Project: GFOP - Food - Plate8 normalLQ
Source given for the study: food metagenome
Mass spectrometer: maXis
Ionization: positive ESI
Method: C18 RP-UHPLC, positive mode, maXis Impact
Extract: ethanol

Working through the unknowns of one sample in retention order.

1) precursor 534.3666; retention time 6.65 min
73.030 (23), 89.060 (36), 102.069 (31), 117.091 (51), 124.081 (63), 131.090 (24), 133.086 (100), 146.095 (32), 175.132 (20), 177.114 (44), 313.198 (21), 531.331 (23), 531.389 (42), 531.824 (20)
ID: By mass alone: 117.091 C6H13O2+.

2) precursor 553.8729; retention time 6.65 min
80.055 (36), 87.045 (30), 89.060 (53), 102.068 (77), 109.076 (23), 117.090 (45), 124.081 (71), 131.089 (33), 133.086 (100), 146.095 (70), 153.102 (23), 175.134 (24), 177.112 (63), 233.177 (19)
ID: By mass alone: 153.102 C8H13N2O+, 109.076 C6H9N2+.

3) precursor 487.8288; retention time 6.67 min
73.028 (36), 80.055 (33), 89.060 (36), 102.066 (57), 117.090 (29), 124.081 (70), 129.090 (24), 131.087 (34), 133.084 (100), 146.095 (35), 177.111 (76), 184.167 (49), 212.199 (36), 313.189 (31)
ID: By mass alone: 102.066 C3H8N3O+, 89.060 C4H9O2+. Commonly read as 89.060 (polyethylene glycol unit), though other structures fit.

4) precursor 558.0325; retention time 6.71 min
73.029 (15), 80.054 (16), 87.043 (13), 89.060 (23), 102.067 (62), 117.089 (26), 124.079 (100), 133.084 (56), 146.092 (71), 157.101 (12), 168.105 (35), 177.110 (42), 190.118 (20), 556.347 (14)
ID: By mass alone: 157.101 C12H13+, 102.067 C3H8N3O+, 89.060 C4H9O2+. Commonly read as 89.060 (polyethylene glycol unit), though other structures fit.

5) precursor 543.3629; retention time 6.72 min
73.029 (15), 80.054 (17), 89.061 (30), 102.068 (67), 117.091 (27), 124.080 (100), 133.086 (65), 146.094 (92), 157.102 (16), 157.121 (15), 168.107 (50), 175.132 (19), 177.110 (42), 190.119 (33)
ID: By mass alone: 157.102 C12H13+, 73.029 C3H5O2+.

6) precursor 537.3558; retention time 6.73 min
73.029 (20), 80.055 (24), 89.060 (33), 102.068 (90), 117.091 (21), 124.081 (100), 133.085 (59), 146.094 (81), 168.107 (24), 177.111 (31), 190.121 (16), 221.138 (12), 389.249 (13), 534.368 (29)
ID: By mass alone: 117.091 C6H13O2+, 89.060 C4H9O2+. Commonly read as 89.060 (polyethylene glycol unit), though other structures fit.

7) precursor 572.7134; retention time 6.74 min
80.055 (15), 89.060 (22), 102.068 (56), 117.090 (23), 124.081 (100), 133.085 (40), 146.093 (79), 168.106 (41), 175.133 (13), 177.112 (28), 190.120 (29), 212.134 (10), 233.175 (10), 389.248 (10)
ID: By mass alone: 146.093 C5H12N3O2+.

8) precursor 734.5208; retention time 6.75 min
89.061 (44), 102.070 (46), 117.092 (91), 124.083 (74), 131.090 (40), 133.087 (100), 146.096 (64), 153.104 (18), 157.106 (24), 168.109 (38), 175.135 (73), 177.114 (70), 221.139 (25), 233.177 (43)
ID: Unknown.
